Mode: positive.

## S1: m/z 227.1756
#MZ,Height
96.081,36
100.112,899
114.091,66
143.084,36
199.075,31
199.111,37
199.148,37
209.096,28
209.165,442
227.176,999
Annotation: Mass differences fit H2O to 209.165. Ion C12H23N2O2+, likely [M+H]+ of C12H22N2O2; structure open. tR 1504 s.
Chance of each structure for C12H22N2O2 [M+H]+: 1,8-diazacyclotetradecane-2,7-dione, O=C1CCCCC(=O)NCCCCCCN1 (37%); not listed (63%)

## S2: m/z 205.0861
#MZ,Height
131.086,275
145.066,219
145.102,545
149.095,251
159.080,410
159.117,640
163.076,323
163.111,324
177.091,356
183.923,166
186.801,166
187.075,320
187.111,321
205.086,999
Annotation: Mass differences fit H2O to 187.075, CO to 177.091, C2H2O to 163.076, CH2O2 to 159.080. Best ion formula, uncertain: C12H13O3+. tR 1577 s.

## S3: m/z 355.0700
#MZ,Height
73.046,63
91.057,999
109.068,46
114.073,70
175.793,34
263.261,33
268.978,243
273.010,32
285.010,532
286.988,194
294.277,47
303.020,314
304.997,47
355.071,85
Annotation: Likely siloxane background ion. This scan alone may not settle the call. tR 1602 s.

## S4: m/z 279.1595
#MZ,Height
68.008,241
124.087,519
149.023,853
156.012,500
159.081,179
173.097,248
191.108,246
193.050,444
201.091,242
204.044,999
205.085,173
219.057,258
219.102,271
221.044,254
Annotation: Best ion formula, uncertain: C16H23O4+. tR 1503 s.

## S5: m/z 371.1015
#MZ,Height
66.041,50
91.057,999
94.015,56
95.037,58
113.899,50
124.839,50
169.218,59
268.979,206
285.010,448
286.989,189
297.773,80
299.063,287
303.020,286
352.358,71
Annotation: Likely siloxane background ion. tR 1590 s.

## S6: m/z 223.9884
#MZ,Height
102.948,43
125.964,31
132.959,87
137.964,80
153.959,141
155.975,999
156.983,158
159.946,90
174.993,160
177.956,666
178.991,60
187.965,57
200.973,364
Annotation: Likely inorganic or metal-containing ion. tR 1492 s.

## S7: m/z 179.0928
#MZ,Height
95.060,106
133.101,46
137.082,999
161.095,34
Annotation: Mass differences fit C2H2O to 137.082. Best ion formula, uncertain: C8H11N4O+. tR 1514 s.

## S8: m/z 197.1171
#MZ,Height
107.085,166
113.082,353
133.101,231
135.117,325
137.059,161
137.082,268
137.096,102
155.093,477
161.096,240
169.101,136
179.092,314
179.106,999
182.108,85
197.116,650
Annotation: Mass differences fit H2O to 179.106, 2 H2O to 161.096, C2H4O2 to 137.096, CH2O2 + H2O to 133.101. Likely Loliolide, CC1(C)CC(O)CC2(C)OC(=O)C=C12 (C11H16O3, [M+H]+). tR 1612 s.
Chance of each structure for C11H16O3 [M+H]+: Loliolide, CC1(C)CC(O)CC2(C)OC(=O)C=C12 (78%); not listed (22%)

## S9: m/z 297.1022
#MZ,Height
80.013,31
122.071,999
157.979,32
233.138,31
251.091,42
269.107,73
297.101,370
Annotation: Best ion formula, uncertain: C12H17N4O3S+. This scan alone may not settle the call. tR 1510 s.

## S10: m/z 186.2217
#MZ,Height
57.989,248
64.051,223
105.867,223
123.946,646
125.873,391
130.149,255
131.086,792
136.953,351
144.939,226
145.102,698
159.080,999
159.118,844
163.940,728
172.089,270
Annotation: Best ion formula, uncertain: C12H28N+. Much of the strong signal is not assigned to this ion. tR 1503 s.

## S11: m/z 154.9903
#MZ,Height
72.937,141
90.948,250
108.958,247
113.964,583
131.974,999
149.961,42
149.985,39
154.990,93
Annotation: Likely inorganic or metal-containing ion. tR 1501 s.

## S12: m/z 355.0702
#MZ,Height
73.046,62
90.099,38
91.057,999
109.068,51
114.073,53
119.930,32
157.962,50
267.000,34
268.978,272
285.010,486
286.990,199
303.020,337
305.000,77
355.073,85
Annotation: Likely siloxane background ion. This scan alone may not settle the call. tR 1568 s.

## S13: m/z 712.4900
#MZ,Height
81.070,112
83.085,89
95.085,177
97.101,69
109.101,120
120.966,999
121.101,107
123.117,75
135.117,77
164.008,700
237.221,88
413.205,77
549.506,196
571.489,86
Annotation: Ion formula C37H72NNaO8P+; adduct and structure open. Class: Glycerophospholipids. tR 1490 s.

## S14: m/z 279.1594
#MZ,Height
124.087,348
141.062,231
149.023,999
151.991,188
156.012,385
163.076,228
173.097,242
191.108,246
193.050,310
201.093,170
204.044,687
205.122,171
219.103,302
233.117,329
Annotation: Mass differences fit C2H6O to 233.117. Best ion formula, uncertain: C16H23O4+. tR 1551 s.

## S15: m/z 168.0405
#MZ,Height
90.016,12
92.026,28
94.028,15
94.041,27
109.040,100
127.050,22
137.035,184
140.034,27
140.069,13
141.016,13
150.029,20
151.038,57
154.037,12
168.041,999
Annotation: Mass differences fit H2O to 150.029, C2H2O3 to 94.041. By mass alone: 109.040 C5H5N2O+, 94.028 C5H4NO+. Candidate ion formulas, none certain: C6H6N3O3+ (score 0.95, explains 59%). If right, neutral C6H5N3O3, [M+H]+. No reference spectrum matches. tR 1598 s.

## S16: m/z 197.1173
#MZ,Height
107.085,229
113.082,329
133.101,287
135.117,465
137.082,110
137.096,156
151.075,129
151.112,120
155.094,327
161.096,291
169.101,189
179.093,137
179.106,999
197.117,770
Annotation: Mass differences fit H2O to 179.106, 2 H2O to 161.096, C2H4O2 to 137.096, CH2O2 + H2O to 133.101. Likely Loliolide, CC1(C)CC(O)CC2(C)OC(=O)C=C12 (C11H16O3, [M+H]+). tR 1518 s.
Chance of each structure for C11H16O3 [M+H]+: Loliolide, CC1(C)CC(O)CC2(C)OC(=O)C=C12 (76%); not listed (24%)

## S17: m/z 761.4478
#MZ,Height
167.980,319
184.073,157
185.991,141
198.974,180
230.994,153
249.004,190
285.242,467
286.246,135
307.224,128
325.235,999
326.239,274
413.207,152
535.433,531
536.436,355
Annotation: Ion C37H70NaO12S+, likely [M+Na]+ of C37H70O12S; structure open. Class: Glycerolipids. tR 1486 s.

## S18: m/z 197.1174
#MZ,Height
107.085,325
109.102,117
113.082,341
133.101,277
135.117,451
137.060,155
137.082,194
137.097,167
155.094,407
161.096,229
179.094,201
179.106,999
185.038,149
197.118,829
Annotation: Mass differences fit H2O to 179.106, 2 H2O to 161.096, C2H4O2 to 137.097, CH2O2 + H2O to 133.101. Tentatively Loliolide, CC1(C)CC(O)CC2(C)OC(=O)C=C12 (C11H16O3, [M+H]+). tR 1543 s.
Chance of each structure for C11H16O3 [M+H]+: Loliolide, CC1(C)CC(O)CC2(C)OC(=O)C=C12 (59%); not listed (41%)

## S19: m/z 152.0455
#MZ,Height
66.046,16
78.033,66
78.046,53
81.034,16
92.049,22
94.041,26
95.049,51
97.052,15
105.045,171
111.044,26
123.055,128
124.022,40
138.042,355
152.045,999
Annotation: Ion formula C6H6N3O2+; adduct and structure open. tR 1581 s.

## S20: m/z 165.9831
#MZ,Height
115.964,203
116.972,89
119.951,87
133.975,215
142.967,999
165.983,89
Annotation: Likely inorganic or metal-containing ion. tR 1494 s.

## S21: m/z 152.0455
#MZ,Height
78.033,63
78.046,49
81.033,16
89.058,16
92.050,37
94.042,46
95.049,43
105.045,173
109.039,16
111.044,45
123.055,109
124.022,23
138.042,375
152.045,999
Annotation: Ion formula C6H6N3O2+; adduct and structure open. tR 1616 s.

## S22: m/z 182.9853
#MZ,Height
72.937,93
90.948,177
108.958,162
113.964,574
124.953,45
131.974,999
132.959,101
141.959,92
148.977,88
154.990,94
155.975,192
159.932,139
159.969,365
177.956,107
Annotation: Likely inorganic or metal-containing ion. tR 1501 s.

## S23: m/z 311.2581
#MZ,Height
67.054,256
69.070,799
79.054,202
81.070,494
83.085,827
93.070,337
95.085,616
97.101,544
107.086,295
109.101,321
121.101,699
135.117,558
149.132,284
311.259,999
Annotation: Ion C19H35O3+, likely [M+H-H2O]+ of C19H36O4; structure open. Class: Glycerolipids. tR 1496 s.

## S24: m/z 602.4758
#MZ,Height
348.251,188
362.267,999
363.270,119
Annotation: Best ion formula, uncertain: C35H65NNaO5+. This ion alone may not settle the call. tR 1475 s.

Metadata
Source given for the study: environmental samples
Acquired on: Q Exactive
Preparation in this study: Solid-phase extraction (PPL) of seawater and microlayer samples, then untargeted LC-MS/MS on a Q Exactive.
This injection: setting: seaspray mesocosm; material: total organic matter; extract: solid-phase extraction (PPL)
Data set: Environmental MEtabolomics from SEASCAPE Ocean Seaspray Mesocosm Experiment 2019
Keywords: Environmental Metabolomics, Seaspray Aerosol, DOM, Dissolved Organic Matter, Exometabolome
